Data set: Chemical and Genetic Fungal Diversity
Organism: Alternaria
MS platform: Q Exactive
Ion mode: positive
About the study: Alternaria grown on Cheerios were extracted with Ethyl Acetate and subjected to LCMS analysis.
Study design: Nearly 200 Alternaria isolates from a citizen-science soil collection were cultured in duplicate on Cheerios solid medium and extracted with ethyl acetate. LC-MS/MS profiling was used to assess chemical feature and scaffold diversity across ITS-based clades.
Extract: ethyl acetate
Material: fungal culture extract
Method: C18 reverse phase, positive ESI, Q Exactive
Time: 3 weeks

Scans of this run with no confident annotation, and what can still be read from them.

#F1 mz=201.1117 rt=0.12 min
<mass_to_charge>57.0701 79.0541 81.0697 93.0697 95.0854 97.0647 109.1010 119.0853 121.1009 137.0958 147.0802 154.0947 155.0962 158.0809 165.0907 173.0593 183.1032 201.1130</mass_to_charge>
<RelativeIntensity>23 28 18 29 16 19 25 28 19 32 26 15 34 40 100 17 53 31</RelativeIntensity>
<ann>"C4H9+ loss of C6H8O4" "C6H7+ loss of C4H10O4" "C6H9+ loss of C4H8O4" "C7H9+ loss of C3H8O4" "C7H11+ loss of C3H6O4" "C6H9O+ loss of C4H8O3" "C8H13+ loss of C2H4O4" "C9H11+ loss of CH6O4" "C9H13+ loss of CH4O4" "C9H13O+ loss of CH2O2 + H2O" "C10H11O+ loss of 3 H2O" "" "" "" "C10H13O2+ loss of 2 H2O" "" "" "precursor"</ann>
Annotation: Likely formula C10H16O4 ([M+H]+, ion C10H17O4+). Estimated probability 0.87.

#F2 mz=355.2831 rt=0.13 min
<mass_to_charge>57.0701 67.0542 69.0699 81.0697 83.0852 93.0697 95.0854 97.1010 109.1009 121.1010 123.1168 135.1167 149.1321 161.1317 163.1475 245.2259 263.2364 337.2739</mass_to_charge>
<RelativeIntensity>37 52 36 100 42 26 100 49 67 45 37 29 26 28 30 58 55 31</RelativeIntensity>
<ann>"C4H9+" "C5H7+" "C5H9+" "C6H9+" "C6H11+" "C7H9+" "C7H11+" "C7H13+" "C8H13+" "C9H13+" "C9H15+" "C10H15+" "C11H17+" "C12H17+ loss of C9H22O4" "C12H19+ loss of C9H20O4" "C18H29+ loss of C3H10O4" "C18H31O+ loss of C3H8O3" "C21H37O3+ loss of H2O"</ann>
Annotation: Likely formula C21H38O4 ([M+H]+, ion C21H39O4+). Estimated probability 0.97.

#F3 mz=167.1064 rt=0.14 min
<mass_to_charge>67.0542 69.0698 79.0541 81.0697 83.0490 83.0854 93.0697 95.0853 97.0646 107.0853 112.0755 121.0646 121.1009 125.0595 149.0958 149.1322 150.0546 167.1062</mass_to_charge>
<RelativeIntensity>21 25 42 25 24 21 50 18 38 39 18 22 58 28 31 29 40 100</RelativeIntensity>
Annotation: Neutral losses: H2O to 149.0958, C3H6 to 125.0595, CH2O2 to 121.1009, C2H4O2 to 107.0853. Low-mass fragments fit 149.0958 C10H13O+, 125.0595 C7H9O2+, 121.1009 C9H13+, 121.0646 C8H9O+, 112.0755 C6H10NO+, 107.0853 C8H11+, 97.0646 C6H9O+, 95.0853 C7H11+, 93.0697 C7H9+, 83.0854 C6H11+, 83.0490 C5H7O+, 81.0697 C6H9+, 79.0541 C6H7+, 69.0698 C5H9+, 67.0542 C5H7+. No formula scored well. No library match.

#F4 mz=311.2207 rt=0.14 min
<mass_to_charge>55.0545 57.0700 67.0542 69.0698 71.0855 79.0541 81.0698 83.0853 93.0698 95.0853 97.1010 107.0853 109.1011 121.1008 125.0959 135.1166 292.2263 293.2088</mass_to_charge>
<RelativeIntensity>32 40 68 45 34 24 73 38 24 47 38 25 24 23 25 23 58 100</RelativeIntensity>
<ann>"C4H7+" "C4H9+" "C5H7+" "C5H9+" "C5H11+" "C6H7+" "C6H9+" "C6H11+" "C7H9+" "C7H11+" "C7H13+" "C8H11+" "C8H13+" "C9H13+ loss of C9H18O4" "C8H13O+ loss of C10H18O3" "C10H15+ loss of C8H16O4" "" ""</ann>
Annotation: Composition C18H31O4+; not identified further. Estimated probability 1.00.

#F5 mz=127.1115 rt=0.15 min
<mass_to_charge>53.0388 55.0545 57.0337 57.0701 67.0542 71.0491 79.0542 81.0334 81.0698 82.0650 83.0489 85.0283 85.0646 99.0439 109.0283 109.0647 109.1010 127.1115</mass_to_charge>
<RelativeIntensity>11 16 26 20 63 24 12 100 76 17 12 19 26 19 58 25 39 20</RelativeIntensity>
<ann>"C4H5+ loss of C4H10O" "C4H7+ loss of C4H8O" "C3H5O+ loss of C5H10" "C4H9+ loss of C4H6O" "C5H7+ loss of C3H8O" "C4H7O+ loss of C4H8" "C6H7+ loss of C2H8O" "" "C6H9+ loss of C2H6O" "" "C5H7O+ loss of C3H8" "" "C5H9O+ loss of C3H6" "" "" "" "C8H13+ loss of H2O" "precursor"</ann>
Annotation: Likely formula C8H14O ([M+H]+, ion C8H15O+). Estimated probability 0.98.

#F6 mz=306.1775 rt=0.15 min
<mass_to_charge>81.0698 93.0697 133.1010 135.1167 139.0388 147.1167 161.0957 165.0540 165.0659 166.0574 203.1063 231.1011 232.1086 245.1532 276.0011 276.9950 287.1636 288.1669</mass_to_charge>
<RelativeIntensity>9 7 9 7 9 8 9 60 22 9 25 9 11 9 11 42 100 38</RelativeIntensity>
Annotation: Low-mass fragments fit 147.1167 C11H15+, 139.0388 C7H7O3+, 135.1167 C10H15+, 133.1010 C10H13+, 93.0697 C7H9+, 81.0698 C6H9+. No formula scored well. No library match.

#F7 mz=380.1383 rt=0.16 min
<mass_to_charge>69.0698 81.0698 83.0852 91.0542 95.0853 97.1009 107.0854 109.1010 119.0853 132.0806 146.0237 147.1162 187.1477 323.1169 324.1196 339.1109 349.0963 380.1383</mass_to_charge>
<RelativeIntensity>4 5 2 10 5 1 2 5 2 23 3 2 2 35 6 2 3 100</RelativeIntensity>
<ann>"" "C6H9+" "" "C7H7+ benzyl/tropylium" "" "" "" "" "" "C9H10N+" "" "" "" "C22H15N2O+ loss of C2H3NO" "" "C22H15N2O2+ loss of C2H3N" "C23H13N2O2+ loss of CH5N" "precursor"</ann>
Annotation: [M+H]+ of C24H17N3O2, probably Benzomalvin B, CN1C(=O)c2ccccc2-n2c(nc3ccccc3c2=O)C1=Cc1ccccc1. Likely class: Pyrimidodiazepines. Estimated probability 0.86.
Structure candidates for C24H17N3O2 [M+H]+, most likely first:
  86% Benzomalvin B, CN1C(=O)c2ccccc2-n2c(nc3ccccc3c2=O)C1=Cc1ccccc1
  14% something else

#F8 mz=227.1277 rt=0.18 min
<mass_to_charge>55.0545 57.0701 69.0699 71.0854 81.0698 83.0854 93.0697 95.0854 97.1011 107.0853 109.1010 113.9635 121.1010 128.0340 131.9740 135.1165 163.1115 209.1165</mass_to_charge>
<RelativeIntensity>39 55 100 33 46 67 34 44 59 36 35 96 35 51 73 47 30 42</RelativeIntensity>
<ann>"C4H7+ loss of C8H12O4" "C4H9+ loss of C8H10O4" "C5H9+ loss of C7H10O4" "C5H11+ loss of C7H8O4" "C6H9+ loss of C6H10O4" "C6H11+ loss of C6H8O4" "C7H9+ loss of C5H10O4" "C7H11+ loss of C5H8O4" "C7H13+ loss of C5H6O4" "C8H11+ loss of C4H8O4" "C8H13+ loss of C4H6O4" "" "C9H13+ loss of C3H6O4" "" "" "C10H15+ loss of C2H4O4" "C11H15O+ loss of CH2O2 + H2O" "C12H17O3+ loss of H2O"</ann>
Annotation: Likely formula C12H18O4 ([M+H]+, ion C12H19O4+). Estimated probability 0.76.

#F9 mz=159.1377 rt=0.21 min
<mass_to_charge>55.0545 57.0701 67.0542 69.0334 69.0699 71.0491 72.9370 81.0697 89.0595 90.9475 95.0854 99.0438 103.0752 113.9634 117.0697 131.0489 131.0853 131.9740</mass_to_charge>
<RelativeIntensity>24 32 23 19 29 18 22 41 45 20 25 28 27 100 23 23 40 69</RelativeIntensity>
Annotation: Likely formula C9H18O2 ([M+H]+, ion C9H19O2+).

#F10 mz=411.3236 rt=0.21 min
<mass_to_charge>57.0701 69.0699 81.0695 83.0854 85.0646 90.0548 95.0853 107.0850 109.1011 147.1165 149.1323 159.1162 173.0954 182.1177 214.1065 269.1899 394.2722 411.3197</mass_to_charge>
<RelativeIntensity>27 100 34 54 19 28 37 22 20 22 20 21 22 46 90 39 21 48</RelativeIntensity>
<ann>"C4H9+" "C5H9+" "C6H9+" "C6H11+" "C5H9O+" "" "C7H11+" "C8H11+" "C8H13+" "C11H15+" "C11H17+" "C12H15+" "C12H13O+" "" "" "C19H25O+ loss of C9H18O" "" ""</ann>
Annotation: Tentative composition C28H43O2+. Estimated probability 0.81.

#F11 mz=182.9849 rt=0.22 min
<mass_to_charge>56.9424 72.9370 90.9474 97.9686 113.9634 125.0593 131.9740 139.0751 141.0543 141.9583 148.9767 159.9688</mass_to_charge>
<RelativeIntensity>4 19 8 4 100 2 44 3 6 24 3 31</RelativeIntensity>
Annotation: Reads as inorganic or metal-containing ion. Estimated probability 0.80.

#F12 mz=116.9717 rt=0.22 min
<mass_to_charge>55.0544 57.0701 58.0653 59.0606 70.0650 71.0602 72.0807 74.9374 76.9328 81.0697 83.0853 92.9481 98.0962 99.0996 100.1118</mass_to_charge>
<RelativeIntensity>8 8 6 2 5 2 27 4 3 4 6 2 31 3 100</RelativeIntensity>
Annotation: No formula scored well. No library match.

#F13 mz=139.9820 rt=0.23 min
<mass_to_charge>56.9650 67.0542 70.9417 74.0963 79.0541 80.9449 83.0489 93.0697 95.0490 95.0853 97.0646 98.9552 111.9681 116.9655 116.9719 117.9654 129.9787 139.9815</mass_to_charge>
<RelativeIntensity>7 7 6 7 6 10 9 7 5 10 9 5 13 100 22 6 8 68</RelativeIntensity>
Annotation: Reads as inorganic or metal-containing ion. This scan alone may not settle the call. Estimated probability 0.78.

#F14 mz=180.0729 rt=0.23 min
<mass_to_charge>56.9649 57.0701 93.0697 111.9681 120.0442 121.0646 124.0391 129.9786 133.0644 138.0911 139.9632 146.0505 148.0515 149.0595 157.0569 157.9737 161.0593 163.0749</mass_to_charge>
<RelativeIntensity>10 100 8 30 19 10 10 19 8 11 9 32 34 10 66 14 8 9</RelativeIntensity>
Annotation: Low-mass fragments fit 57.0701 C4H9+. No formula scored well. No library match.

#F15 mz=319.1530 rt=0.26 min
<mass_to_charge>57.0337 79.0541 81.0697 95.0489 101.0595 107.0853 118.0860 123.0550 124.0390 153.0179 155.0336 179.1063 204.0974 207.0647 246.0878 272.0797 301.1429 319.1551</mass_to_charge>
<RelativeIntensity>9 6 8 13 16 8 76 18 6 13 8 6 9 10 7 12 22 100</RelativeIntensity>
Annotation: Likely formula C18H22O5 ([M+H]+, ion C18H23O5+).

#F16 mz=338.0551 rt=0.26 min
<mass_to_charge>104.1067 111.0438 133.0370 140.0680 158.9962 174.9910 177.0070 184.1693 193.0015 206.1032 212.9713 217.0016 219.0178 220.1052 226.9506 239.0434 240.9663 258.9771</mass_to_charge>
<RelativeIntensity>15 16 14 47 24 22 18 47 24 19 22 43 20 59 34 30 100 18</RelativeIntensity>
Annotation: Reads as iron adduct ion (FeC13H18N2O5+). Estimated probability 0.59.

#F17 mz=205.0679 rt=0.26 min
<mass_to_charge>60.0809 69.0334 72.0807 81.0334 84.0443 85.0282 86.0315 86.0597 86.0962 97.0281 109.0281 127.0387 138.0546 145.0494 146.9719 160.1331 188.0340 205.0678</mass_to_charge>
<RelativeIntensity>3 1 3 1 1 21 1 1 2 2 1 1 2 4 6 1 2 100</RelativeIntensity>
<ann>"" "C4H5O+ loss of C2H9NaO5" "" "C5H5O+ loss of CH9NaO5" "" "C4H5O2+ loss of C2H9NaO4" "" "" "" "C5H5O2+ loss of CH9NaO4" "C6H5O2+ loss of H9NaO4" "C6H7O3+ loss of H7NaO3" "" "C6H9O4+ loss of H5NaO2" "" "" "" "precursor"</ann>
Annotation: [M+Na]+ of C6H14O6; probably Mannitol, OCC(O)C(O)C(O)C(O)CO or a near isomer. Estimated probability 0.88.
Structure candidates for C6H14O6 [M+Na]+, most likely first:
  88% Mannitol, OCC(O)C(O)C(O)C(O)CO
  12% something else

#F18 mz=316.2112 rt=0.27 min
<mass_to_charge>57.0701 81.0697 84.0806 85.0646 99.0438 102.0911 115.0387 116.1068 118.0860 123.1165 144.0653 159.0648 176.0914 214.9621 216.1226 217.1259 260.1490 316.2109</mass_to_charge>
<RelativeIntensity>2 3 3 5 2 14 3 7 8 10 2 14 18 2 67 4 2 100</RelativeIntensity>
<ann>"" "" "C5H10N+" "C5H9O+" "" "C5H12NO+" "C5H7O3+" "C6H14NO+" "C5H12NO2+ loss of C11H18O3" "C9H15+ loss of C7H15NO5" "" "C7H11O4+ loss of C9H19NO" "C7H14NO4+ loss of C9H16O" "" "C10H18NO4+ loss of C6H12O" "" "" "precursor"</ann>
Annotation: Tentatively COC(=O)CCC(=O)OCCN1C(C)(C)CC(O)CC1(C)C (C16H29NO5, [M+H]+). Estimated probability 0.64.
Structure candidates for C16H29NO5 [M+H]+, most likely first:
  64% COC(=O)CCC(=O)OCCN1C(C)(C)CC(O)CC1(C)C
  6% C=C(CC(=O)OC)OOCCN1C(C)(C)CC(O)CC1(C)C
  3% COC(=O)CCC(=O)OCCN1C(C)(C)CCC(O)C1(C)C
  27% something else

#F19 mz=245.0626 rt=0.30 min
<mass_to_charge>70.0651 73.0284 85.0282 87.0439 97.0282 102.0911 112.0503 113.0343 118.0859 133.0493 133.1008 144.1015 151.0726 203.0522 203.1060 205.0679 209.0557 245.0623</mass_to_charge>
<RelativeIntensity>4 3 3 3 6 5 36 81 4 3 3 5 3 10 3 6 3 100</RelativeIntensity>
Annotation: Tentative composition C8H14NaO7+. Another ion of the same compound would help confirm this.

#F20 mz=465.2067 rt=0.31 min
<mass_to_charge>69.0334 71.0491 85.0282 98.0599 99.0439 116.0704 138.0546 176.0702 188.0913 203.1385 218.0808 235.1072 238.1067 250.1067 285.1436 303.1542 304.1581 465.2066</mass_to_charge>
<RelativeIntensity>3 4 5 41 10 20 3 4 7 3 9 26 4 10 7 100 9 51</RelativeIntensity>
<ann>"" "C4H7O+" "C4H5O2+" "C5H8NO+" "C5H7O2+" "C5H10NO2+" "" "C10H10NO2+" "C8H14NO4+" "" "C12H12NO3+" "C12H15N2O3+" "C12H16NO4+" "C13H16NO4+" "C13H21N2O5+ loss of C6H12O6" "C13H23N2O6+ loss of C6H10O5" "" "precursor"</ann>
Annotation: [M+H]+ of C19H32N2O11; a weak lead is COC1=C(NC(CCC(N)=O)COC2OC(CO)C(O)C(O)C2O)CC(O)(CO)CC1=O or something close to it. Estimated probability 0.52.
Structure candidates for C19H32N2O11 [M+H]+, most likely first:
  26% COC1=C(NC(CCC(N)=O)COC2OC(CO)C(O)C(O)C2O)CC(O)(CO)CC1=O
  13% COC1=C(NC(CCC(N)=O)COC2C(CO)OC(O)C(O)C2O)CC(O)(CO)CC1=O
  61% something else

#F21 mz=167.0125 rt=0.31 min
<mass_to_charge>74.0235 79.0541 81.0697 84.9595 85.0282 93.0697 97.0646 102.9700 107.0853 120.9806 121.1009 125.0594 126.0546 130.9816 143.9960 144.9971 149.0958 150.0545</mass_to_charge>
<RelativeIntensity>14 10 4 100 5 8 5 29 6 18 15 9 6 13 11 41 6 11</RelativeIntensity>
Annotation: Reads as inorganic or metal-containing ion. This scan alone may not settle the call. Estimated probability 0.78.

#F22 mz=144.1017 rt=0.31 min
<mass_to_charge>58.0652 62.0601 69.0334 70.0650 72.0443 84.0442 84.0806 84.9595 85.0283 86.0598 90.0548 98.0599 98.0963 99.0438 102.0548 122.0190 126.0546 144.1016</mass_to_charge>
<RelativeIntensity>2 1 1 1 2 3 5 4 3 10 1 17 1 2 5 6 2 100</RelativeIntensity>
<ann>"C3H8N+ loss of C4H6O2" "C2H8NO+ loss of C5H6O" "C4H5O+ loss of C3H9NO" "C4H8N+ loss of C3H6O2" "C3H6NO+ loss of C4H8O" "C4H6NO+ loss of C3H8O" "C5H10N+ loss of C2H4O2" "" "C4H5O2+ loss of C3H9N" "C4H8NO+ loss of C3H6O" "C3H8NO2+ loss of C4H6" "C5H8NO+ loss of C2H6O" "C6H12N+ loss of CH2O2" "C5H7O2+ loss of C2H7N" "C4H8NO2+ loss of C3H6" "" "" "precursor"</ann>
Annotation: Tentative composition C7H14NO2+. Estimated probability 0.81.

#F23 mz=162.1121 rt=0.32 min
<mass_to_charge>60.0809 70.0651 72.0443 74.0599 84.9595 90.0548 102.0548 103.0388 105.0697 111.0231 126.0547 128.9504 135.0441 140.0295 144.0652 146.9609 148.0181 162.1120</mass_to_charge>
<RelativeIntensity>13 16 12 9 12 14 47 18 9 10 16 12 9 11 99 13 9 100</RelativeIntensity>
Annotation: Composition C7H16NO3+; not identified further.

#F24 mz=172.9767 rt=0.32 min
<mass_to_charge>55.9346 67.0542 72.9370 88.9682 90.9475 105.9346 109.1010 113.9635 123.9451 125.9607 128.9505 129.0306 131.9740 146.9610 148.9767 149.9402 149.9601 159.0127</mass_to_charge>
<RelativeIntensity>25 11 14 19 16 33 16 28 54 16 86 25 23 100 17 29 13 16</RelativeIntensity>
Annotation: Reads as inorganic or metal-containing ion. Estimated probability 0.80.

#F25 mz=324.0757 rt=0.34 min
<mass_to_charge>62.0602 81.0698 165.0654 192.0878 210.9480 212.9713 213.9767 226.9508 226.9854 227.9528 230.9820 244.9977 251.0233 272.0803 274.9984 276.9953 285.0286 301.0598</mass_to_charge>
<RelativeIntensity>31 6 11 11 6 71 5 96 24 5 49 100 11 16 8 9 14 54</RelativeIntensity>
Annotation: Reads as metal adduct ion. Estimated probability 0.53.
